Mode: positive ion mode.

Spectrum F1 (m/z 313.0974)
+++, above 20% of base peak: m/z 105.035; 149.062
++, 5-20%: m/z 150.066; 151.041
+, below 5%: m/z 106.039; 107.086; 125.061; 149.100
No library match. Formula candidates: C12H17N4O4S+ (score 0.23, explains 95%). It comes off at 3.8 min.

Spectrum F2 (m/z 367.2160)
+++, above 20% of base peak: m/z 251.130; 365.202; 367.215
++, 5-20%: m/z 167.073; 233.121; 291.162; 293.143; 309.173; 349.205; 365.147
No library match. Formula candidates: C17H35O6S+ (score 0.37, explains 73%); C20H32ClN2O2+ (score 0.09, explains 73%); C18H31N4O2S+ (score 0.09, explains 76%). Neutral losses: H2O to 349.205. It comes off at 3.8 min.

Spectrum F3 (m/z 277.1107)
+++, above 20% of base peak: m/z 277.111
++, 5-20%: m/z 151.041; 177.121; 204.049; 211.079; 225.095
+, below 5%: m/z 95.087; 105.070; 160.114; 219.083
Ion formula probably C15H17O5+. A better scan would help confirm this. It comes off at 3.9 min.

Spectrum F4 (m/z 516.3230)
+++, above 20% of base peak: m/z 87.045 [C4H7O2+]; 89.061 [C4H9O2+]; 133.089; 193.163; 211.174; 305.144
++, 5-20%: m/z 73.029 [C3H5O2+]; 102.068; 124.084; 177.115
Ion formula probably C26H46NO9+. A better scan would help confirm this. It comes off at 4.0 min.

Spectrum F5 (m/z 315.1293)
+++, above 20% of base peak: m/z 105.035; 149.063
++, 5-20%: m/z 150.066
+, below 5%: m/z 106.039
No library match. Formula candidates: C16H19N4OS+ (score 0.09, explains 92%). It comes off at 4.0 min.

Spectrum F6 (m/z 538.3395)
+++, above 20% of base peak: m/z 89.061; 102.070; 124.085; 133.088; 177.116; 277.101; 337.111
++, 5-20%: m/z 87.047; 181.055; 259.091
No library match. No formula scored well. Low-mass fragments fit 89.061 C4H9O2+. It comes off at 4.0 min.

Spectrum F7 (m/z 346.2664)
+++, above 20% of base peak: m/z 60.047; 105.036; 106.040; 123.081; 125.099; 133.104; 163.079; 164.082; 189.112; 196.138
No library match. No formula scored well. It comes off at 4.1 min.

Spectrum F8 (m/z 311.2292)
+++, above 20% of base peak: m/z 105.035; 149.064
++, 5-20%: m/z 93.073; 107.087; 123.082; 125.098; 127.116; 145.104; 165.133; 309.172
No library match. No formula scored well. Low-mass fragments fit 107.087 C8H11+. It comes off at 4.1 min.

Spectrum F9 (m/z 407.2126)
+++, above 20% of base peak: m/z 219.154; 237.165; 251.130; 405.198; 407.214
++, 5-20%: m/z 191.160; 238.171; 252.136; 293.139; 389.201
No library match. Formula candidates: C22H29F2N2O3+ (score 0.78, explains 96%). The first would be C22H28F2N2O3 as [M+H]+. Under C22H29F2N2O3+: fragments: 389.201 C22H27F2N2O2+, 293.139 C17H19F2O2+, 191.160 C11H21F2+. Neutral losses: H2O to 389.201. It comes off at 4.2 min.

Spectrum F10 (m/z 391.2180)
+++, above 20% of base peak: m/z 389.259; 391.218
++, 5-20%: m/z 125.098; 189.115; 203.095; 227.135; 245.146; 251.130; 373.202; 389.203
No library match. No formula scored well. Low-mass fragments fit 125.098 C8H13O+. It comes off at 4.2 min.

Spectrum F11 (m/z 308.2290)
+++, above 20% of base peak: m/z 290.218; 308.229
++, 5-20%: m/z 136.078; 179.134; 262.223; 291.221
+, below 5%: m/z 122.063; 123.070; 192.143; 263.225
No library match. No formula scored well. Neutral losses: H2O to 290.218, CH2O2 to 262.223. It comes off at 4.2 min.

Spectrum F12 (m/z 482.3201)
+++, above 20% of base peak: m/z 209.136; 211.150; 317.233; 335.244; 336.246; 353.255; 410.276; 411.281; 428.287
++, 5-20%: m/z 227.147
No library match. No formula scored well. Neutral losses: 3 H2O to 428.287. It comes off at 4.3 min.

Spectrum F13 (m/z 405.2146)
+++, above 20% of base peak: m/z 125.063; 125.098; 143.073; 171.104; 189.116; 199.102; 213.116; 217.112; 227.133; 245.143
Ion formula probably C19H33O9+. A better scan would help confirm this. Some main peaks are unassigned, so the spectrum may be mixed. It comes off at 4.4 min.

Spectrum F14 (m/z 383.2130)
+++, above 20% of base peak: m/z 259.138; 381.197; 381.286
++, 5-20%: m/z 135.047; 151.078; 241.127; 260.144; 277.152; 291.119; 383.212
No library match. No formula scored well. It comes off at 4.4 min.

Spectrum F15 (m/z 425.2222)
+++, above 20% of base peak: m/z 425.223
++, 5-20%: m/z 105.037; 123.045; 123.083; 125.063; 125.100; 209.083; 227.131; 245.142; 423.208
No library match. No formula scored well. It comes off at 4.4 min.

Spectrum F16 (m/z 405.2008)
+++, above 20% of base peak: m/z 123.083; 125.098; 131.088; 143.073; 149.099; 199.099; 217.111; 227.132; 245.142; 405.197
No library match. No formula scored well. It comes off at 4.4 min.

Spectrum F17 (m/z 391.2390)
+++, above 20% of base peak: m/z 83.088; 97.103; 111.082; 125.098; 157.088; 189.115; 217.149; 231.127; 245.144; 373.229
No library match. No formula scored well. Neutral losses: H2O to 373.229. Low-mass fragments fit 97.103 C7H13+. It comes off at 4.4 min.

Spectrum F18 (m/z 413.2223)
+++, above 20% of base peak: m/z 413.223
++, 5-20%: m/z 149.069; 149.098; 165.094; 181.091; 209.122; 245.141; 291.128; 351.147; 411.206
Ion formula probably C21H33O8+. A better scan would help confirm this. It comes off at 4.4 min.

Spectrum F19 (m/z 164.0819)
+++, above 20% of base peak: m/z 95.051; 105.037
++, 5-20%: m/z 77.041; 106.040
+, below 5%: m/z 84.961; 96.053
Ion formula probably C8H10N3O+. Some main peaks are unassigned, so the spectrum may be mixed. It comes off at 4.5 min.

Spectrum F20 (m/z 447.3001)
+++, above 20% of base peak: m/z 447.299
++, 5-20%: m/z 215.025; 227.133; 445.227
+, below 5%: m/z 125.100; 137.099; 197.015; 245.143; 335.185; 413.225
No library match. No formula scored well. It comes off at 4.6 min.

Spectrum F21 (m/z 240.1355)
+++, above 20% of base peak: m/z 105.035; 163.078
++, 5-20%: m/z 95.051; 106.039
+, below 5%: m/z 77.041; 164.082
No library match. Formula candidates: C11H18N3O3+ (score 0.26, explains 69%). It comes off at 4.6 min.

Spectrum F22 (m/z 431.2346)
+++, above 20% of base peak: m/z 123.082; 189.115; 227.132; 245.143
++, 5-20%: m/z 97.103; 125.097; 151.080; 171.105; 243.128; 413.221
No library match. Formula candidates: C19H35N4O5S+ (score 0.08, explains 90%). Neutral losses: H2O to 413.221. Low-mass fragments fit 123.082 C8H11O+, 97.103 C7H13+. It comes off at 4.6 min.

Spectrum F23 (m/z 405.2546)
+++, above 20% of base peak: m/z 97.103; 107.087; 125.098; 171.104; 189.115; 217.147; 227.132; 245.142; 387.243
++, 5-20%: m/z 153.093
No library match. Formula candidates: C26H33N2O2+ (score 0.79, explains 88%). The first would be C26H32N2O2 as [M+H]+. Under C26H33N2O2+: assigned ions: 387.243 C26H31N2O+, 153.093 C9H13O2+, 125.098 C8H13O+, 107.087 C8H11+, 97.103 C7H13+. Neutral losses: H2O to 387.243. It comes off at 4.7 min.

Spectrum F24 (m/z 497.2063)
+++, above 20% of base peak: m/z 133.103 [C10H13+]; 175.115; 317.140 [C16H22NaO5+]; 377.162; 437.183; 438.191; 497.206 [C22H34NaO11+ (precursor)]
++, 5-20%: m/z 117.072 [C9H9+]; 157.104; 495.293
Ion formula probably C22H34NaO11+. A better scan would help confirm this. It comes off at 4.8 min.

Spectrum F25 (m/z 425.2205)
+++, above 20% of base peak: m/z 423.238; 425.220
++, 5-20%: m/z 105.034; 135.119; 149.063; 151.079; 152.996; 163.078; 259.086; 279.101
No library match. No formula scored well. Low-mass fragments fit 135.119 C10H15+. It comes off at 4.8 min.

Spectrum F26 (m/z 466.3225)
+++, above 20% of base peak: m/z 158.084; 209.136; 213.167; 227.147; 319.246; 337.258 [C17H37O6+]; 338.261; 412.290 [C26H38NO3+]; 413.294
++, 5-20%: m/z 199.152
Likely glycocholic acid, CC(CCC(=O)NCC(=O)O)C1CCC2C3C(O)CC4CC(O)CCC4(C)C3CC(O)C12C (C26H43NO6, [M+H]+). Class: Steroids and steroid derivatives. It comes off at 4.8 min.
Candidates for C26H43NO6 [M+H]+, with the chance of each: 89% glycocholic acid, CC(CCC(=O)NCC(=O)O)C1CCC2C3C(O)CC4CC(O)CCC4(C)C3CC(O)C12C; 11% other

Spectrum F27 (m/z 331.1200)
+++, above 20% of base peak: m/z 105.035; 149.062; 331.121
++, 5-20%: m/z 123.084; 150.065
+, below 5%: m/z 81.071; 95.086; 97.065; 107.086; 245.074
Likely formula C18H18O6 ([M+H]+, ion C18H19O6+). Some main peaks are unassigned, so the spectrum may be mixed. It comes off at 4.8 min.

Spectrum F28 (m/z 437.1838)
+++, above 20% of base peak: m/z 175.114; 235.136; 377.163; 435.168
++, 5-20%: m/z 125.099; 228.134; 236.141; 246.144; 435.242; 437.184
Likely formula C20H30O9 ([M+Na]+, ion C20H30NaO9+). Some main peaks are unassigned, so the spectrum may be mixed. It comes off at 4.8 min.

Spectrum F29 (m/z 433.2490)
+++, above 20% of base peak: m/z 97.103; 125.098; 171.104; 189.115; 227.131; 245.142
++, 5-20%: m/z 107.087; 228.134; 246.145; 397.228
Ion formula probably C21H37O9+. A better scan would help confirm this. It comes off at 4.8 min.

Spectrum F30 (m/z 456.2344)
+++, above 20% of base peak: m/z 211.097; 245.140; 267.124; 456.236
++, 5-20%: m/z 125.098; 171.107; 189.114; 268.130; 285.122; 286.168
Ion formula probably C21H36NaO9+. What was isolated is the M+1 isotope of that ion. It comes off at 4.8 min.

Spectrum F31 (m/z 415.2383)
+++, above 20% of base peak: m/z 97.103 [C7H13+]; 107.087 [C8H11+]; 125.098 [C8H13O+]; 171.105; 189.115; 227.131; 415.237 [C21H35O8+ (precursor)]
++, 5-20%: m/z 83.087 [C6H11+]; 126.100; 135.083
Ion formula probably C21H35O8+. A better scan would help confirm this. It comes off at 4.9 min.

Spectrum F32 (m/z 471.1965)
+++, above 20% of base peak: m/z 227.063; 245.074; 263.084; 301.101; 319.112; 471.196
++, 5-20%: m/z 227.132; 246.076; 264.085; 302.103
Ion formula probably C24H32NaO8+. A better scan would help confirm this. Some main peaks are unassigned, so the spectrum may be mixed. It comes off at 4.9 min.

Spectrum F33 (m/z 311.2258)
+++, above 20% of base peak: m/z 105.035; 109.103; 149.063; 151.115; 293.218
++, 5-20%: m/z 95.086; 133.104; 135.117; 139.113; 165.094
Composition C18H31O4+; not identified further. A better scan would help confirm this. It comes off at 5.0 min.

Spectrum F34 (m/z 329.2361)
+++, above 20% of base peak: m/z 105.035 [C7H5O+]; 149.061 [C9H9O2+]; 193.125; 211.135 [C12H19O3+]; 293.216
++, 5-20%: m/z 93.072 [C7H9+]; 95.086 [C7H11+]; 107.087 [C8H11+]; 121.103 [C9H13+]; 139.113 [C9H15O+]
A weak lead: FA 18:2;O3, C18H32O5, [M+H]+. It comes off at 5.0 min.

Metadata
Species: Homo sapiens
MS platform: maXis
Preparation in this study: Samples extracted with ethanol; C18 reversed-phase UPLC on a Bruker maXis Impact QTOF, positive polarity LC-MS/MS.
Method: C18 RP-UPLC maXis Impact positive mode
Material: feces
Clinical group: healthy late preterm infant
